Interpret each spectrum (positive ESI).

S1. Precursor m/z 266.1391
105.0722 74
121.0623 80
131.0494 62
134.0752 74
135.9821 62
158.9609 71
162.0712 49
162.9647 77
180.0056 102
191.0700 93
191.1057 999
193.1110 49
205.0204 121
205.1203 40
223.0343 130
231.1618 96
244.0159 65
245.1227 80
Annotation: Losses from the precursor: C2H5NO2 to 191.1057. Fragments: 191.1057 C12H15O2+, 191.0700 C11H11O3+, 131.0494 C9H7O+. Ion formula probably C14H20NO4+. Retention 6.2 min.

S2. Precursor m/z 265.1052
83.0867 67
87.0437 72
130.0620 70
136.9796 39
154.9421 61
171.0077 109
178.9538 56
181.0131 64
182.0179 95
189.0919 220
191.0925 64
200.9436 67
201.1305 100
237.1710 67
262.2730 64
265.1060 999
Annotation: Fragments with one fitting formula: 87.0437 C4H7O2+, 83.0867 C6H11+. No formula scored well. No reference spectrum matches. Retention 6.3 min.

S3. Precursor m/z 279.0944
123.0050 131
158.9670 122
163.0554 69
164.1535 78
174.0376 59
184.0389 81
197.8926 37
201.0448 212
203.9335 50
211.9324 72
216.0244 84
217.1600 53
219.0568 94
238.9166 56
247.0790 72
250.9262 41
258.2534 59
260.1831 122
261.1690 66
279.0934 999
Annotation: Ion formula probably C18H16OP+. A better scan would help confirm this. Retention 6.3 min.

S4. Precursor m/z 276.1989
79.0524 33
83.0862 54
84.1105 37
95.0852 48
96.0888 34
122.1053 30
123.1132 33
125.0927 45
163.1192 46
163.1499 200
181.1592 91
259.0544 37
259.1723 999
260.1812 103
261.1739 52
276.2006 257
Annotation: Losses from the precursor: NH3 to 259.1723. Fragments with one fitting formula: 83.0862 C6H11+. Tentative formulas, best first: C14H30NO2S+ 0.37. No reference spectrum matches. Retention 6.3 min.

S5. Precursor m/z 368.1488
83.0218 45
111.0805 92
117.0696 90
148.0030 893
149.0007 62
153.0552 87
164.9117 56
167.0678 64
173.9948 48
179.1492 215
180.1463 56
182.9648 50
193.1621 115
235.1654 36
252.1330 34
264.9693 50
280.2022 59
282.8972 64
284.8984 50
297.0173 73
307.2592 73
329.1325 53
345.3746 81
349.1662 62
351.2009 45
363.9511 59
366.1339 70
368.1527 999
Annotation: C16H27NNaO5S+; most likely C16H27NO5S as [M+Na]+. No structure assigned. Another ion of the same compound would help confirm this. Retention 6.3 min.

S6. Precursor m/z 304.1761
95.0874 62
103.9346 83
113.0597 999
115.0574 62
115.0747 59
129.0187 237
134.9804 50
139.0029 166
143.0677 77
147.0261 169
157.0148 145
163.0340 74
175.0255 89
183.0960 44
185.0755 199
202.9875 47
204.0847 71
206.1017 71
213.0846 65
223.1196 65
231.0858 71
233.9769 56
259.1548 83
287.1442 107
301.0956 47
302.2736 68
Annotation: Tentatively C=C(C)C(=O)OCCOCCOCCOC(=O)C(=C)C (C14H22O6, [M+NH4]+). A better scan would help confirm this. Retention 6.4 min.
Structure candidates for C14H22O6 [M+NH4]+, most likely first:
- C=C(C)C(=O)OCCOCCOCCOC(=O)C(=C)C: 60%
- not listed: 40%

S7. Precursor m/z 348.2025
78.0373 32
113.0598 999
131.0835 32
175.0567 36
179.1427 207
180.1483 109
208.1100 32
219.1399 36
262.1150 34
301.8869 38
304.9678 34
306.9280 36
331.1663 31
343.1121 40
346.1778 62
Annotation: Peaks explained: 179.1427 C12H19O+, 113.0598 C6H9O2+. Ion formula probably C16H30NO7+. Retention 6.4 min.
Structure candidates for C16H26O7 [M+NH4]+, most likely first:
- Tetraethylene glycol dimethacrylate, C=C(C)C(=O)OCCOCCOCCOCCOC(=O)C(=C)C: 48%
- not listed: 52%

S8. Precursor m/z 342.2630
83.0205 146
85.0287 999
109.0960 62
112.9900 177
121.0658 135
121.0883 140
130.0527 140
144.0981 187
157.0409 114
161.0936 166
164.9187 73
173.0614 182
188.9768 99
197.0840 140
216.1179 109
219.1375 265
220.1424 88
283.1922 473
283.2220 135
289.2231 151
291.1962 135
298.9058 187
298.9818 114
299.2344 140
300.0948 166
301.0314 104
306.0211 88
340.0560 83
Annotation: Fragments with one fitting formula: 121.0658 C8H9O+, 85.0287 C4H5O2+. Tentative formulas, best first: C19H36NO4+ 0.20. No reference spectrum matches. Retention 6.5 min.

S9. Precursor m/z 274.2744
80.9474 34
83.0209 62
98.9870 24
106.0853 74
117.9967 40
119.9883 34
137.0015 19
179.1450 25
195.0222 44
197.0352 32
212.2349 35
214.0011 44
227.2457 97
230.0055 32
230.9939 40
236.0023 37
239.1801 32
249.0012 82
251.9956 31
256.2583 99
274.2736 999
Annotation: Composition C16H36NO2+; not identified further. A better scan would help confirm this. Retention 6.5 min.

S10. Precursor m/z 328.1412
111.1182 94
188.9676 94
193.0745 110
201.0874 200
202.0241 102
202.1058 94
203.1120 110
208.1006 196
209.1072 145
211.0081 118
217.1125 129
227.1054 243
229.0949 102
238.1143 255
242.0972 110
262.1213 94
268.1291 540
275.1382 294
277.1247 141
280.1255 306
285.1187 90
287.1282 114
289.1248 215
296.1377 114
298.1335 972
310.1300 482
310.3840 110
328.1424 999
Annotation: Losses from the precursor: H2O to 310.1300. Fragments with one fitting formula: 111.1182 C8H15+. No formula scored well. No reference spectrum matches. Retention 6.5 min.

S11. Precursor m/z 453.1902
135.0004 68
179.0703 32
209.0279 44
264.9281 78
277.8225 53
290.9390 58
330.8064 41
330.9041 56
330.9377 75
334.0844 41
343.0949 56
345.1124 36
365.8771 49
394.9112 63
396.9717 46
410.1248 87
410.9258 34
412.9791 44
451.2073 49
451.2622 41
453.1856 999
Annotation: Ion formula probably C24H30NaO7+. Another ion of the same compound would help confirm this. Retention 6.9 min.

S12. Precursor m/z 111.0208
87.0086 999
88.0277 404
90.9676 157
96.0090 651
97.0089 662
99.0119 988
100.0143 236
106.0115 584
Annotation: Fragments with one fitting formula: 96.0090 C4H2NO2+. No formula scored well. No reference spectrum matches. Retention 7.1 min.

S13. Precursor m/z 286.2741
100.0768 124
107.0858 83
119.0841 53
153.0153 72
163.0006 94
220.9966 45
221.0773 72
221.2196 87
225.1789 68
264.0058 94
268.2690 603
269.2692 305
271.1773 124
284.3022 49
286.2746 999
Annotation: Assigned ions: 107.0858 C8H11+, 100.0768 C5H10NO+. Ion formula probably C17H36NO2+. Retention 7.1 min.

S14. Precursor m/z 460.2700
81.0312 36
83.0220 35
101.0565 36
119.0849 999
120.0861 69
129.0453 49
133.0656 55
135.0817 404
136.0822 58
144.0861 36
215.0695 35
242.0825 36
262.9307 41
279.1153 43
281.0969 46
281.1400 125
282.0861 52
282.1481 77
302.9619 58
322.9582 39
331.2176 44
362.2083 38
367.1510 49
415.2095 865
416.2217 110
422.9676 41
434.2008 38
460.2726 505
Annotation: Losses from the precursor: C2H7N to 415.2095. Assigned ions: 415.2095 C24H31O6+, 119.0849 C9H11+. Ion formula probably C26H38NO6+. Retention 7.3 min.

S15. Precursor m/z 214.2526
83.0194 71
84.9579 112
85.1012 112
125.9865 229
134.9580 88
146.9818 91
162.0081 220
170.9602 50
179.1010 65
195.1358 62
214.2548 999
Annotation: Ion formula probably C14H32N+. Retention 7.5 min.

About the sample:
Species: Mus musculus
MS platform: Bruker impact HD (Q-TOF)
Preparation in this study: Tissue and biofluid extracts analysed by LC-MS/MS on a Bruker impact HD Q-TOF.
Material: urine
Treatment: poly(I:C) (maternal immune stimulation)
Time: embryonic day 17.5
Title: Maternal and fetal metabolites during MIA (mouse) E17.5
